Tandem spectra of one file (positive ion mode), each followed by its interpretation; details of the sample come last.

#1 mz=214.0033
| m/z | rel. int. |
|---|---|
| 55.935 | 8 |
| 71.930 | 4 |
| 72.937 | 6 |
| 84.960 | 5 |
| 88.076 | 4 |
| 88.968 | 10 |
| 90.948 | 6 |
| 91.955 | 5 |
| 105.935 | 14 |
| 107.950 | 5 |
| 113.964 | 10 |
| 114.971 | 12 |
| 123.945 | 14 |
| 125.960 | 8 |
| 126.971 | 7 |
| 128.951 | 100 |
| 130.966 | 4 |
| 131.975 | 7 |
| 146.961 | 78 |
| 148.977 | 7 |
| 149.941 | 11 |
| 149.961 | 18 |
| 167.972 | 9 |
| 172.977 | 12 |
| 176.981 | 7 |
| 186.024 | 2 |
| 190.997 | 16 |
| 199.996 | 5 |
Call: Likely inorganic or metal-containing ion. RT = 0.3 min

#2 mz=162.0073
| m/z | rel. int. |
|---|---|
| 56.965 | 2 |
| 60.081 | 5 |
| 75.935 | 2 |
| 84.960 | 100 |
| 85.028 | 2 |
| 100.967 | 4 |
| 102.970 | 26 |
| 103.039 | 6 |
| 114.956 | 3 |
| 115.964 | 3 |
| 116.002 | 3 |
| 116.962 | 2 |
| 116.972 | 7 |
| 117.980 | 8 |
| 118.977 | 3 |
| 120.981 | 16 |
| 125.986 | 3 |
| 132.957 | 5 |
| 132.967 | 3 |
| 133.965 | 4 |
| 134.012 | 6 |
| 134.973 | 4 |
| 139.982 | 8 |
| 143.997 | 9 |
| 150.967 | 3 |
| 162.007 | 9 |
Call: Likely inorganic or metal-containing ion. RT = 0.3 min

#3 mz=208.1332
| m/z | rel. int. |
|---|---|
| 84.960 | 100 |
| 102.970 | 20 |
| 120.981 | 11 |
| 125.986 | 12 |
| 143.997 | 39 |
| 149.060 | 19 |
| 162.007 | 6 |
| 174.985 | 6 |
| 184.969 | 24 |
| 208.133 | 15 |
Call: Best ion formula, uncertain: C12H18NO2+. Much of the strong signal is not assigned to this ion. RT = 0.3 min

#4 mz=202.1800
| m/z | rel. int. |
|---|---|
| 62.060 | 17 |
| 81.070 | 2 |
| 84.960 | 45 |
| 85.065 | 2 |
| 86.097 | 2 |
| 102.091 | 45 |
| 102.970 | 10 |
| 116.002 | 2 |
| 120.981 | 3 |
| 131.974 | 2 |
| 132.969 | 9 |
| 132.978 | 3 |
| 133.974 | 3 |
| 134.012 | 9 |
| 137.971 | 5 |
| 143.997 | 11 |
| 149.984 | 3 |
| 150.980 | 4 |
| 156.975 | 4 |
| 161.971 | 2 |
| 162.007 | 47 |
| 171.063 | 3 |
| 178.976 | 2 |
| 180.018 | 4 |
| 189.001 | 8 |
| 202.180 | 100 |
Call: The ion is C11H24NO2+. RT = 0.3 min

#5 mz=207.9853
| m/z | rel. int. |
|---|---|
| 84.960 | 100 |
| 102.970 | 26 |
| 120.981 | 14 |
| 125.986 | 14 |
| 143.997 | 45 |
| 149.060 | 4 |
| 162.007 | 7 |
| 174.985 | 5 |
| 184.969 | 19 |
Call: Likely inorganic or metal-containing ion. RT = 0.3 min

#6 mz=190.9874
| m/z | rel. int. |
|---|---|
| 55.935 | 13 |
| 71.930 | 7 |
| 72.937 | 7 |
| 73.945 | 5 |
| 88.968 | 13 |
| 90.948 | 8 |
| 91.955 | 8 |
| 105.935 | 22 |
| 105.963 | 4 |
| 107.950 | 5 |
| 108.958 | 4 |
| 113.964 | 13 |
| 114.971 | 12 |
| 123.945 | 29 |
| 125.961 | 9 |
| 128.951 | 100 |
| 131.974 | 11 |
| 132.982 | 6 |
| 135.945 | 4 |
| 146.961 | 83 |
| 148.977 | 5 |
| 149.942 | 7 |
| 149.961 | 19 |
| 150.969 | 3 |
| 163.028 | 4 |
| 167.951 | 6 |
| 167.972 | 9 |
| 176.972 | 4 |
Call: Likely inorganic or metal-containing ion. RT = 0.3 min

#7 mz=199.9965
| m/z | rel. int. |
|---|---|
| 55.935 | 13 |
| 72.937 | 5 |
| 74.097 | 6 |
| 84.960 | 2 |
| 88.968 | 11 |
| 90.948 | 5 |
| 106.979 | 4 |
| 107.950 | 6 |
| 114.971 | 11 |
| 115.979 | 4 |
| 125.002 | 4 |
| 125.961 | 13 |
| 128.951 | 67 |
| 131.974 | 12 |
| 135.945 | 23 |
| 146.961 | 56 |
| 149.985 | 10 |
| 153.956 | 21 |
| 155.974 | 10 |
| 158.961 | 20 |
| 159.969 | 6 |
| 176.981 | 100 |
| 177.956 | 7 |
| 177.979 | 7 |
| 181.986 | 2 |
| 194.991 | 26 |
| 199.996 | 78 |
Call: Likely inorganic or metal-containing ion. RT = 0.3 min

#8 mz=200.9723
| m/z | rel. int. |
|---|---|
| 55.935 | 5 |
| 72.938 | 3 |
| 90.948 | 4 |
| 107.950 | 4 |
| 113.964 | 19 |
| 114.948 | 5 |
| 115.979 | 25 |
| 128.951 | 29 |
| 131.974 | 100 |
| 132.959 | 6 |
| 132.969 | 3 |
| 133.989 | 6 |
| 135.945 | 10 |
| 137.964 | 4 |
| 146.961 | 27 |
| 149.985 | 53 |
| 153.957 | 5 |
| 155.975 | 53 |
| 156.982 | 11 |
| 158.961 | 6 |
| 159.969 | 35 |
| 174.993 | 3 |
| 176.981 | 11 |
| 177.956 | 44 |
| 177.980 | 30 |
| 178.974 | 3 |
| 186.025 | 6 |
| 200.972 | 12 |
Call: Reads as iron adduct ion (FeC5H7NO4+). RT = 0.3 min

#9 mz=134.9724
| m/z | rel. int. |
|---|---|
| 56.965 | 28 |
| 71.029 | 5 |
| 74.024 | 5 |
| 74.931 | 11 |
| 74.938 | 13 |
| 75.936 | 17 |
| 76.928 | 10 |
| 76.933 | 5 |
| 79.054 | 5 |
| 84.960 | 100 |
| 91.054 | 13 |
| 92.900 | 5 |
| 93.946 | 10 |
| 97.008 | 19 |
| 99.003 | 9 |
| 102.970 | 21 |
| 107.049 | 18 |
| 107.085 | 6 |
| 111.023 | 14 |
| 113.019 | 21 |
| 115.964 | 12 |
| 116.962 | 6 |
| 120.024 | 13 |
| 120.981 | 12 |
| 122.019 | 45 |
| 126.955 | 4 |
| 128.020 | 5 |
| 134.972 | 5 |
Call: Likely inorganic or metal-containing ion. RT = 0.3 min

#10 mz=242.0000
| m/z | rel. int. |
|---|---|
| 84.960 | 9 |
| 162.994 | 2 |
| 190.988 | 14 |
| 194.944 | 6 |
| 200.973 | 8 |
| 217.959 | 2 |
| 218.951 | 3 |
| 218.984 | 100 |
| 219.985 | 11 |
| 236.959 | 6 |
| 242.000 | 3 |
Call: Likely inorganic or metal-containing ion. RT = 0.2 min

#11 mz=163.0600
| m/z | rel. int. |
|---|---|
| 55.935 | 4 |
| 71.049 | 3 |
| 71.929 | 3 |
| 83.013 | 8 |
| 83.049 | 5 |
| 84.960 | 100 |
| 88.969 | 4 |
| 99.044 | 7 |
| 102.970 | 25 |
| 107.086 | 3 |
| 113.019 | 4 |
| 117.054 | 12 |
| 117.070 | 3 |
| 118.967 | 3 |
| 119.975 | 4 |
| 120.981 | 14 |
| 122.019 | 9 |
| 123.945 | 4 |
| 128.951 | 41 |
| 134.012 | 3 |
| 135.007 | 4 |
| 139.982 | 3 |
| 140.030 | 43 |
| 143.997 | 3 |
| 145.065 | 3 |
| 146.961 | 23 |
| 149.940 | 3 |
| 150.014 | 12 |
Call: The ion is C6H11O5+. Much of the strong signal is not assigned to this ion. RT = 0.4 min

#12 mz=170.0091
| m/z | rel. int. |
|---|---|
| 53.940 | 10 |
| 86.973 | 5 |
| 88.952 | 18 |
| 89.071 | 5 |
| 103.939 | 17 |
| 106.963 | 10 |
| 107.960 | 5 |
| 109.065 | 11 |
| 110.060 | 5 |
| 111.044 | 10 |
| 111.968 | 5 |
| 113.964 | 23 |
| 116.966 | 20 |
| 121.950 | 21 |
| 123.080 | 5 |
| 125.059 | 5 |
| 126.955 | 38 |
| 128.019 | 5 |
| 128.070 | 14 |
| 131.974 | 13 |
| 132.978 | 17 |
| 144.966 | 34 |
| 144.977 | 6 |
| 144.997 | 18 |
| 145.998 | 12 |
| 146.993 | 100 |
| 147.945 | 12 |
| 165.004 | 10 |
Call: Likely inorganic or metal-containing ion. RT = 0.3 min

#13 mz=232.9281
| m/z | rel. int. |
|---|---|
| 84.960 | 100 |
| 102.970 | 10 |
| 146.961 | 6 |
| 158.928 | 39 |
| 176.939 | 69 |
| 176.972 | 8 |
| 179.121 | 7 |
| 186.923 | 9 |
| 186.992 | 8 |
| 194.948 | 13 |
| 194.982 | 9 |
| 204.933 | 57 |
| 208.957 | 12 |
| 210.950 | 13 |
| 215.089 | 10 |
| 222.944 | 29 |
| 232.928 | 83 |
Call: Likely inorganic or metal-containing ion. RT = 0.3 min

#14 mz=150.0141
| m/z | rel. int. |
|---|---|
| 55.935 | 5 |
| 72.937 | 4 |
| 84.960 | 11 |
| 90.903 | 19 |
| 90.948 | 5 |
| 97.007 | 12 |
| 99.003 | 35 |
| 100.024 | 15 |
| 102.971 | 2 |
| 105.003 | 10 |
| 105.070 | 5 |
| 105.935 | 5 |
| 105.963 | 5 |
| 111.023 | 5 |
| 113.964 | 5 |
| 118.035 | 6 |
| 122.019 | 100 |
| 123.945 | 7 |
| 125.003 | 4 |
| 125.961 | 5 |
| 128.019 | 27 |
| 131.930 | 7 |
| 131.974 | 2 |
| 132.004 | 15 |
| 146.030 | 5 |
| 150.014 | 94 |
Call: Reads as magnesium adduct ion (MgC4H7O3Na+). RT = 0.3 min

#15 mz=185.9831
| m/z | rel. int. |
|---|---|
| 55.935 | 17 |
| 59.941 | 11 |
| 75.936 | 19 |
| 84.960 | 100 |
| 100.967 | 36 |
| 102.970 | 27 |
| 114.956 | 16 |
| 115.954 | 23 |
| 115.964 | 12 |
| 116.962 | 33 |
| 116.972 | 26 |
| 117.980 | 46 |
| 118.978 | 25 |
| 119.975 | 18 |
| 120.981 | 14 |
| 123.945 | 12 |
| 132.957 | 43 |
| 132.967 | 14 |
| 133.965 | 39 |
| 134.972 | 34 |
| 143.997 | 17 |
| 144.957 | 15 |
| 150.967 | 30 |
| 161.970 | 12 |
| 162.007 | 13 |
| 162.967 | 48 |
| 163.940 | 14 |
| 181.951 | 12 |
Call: Likely inorganic or metal-containing ion. RT = 0.3 min

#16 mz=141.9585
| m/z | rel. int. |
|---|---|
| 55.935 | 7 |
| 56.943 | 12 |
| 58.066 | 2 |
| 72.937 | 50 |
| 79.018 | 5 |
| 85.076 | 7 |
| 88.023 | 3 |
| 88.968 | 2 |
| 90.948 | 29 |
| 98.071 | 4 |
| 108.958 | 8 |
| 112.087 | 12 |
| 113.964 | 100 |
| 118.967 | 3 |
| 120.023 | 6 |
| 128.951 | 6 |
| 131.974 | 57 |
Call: Likely inorganic or metal-containing ion. RT = 0.3 min

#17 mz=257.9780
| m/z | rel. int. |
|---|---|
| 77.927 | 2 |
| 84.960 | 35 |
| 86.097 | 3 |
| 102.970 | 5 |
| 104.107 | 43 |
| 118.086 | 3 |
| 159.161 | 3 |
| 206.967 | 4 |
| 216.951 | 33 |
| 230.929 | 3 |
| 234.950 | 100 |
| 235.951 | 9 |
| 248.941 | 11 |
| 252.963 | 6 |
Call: Likely inorganic or metal-containing ion. RT = 0.3 min

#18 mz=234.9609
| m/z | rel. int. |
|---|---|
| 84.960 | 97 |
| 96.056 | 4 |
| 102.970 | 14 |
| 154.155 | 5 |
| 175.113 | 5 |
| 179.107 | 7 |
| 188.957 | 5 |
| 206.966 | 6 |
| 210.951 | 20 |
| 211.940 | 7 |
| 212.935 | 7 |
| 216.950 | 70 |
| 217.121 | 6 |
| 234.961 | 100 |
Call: Likely inorganic or metal-containing ion. RT = 0.2 min

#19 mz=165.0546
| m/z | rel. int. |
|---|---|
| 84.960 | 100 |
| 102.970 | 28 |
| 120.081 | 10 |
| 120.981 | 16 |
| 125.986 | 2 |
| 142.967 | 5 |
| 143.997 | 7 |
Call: Reads as calcium adduct ion (CaC3H13N2O3+). RT = 0.5 min

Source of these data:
MS platform: Q Exactive
Run type: blank
Method: C18 RP-UHPLC Q Exactive positive
Project: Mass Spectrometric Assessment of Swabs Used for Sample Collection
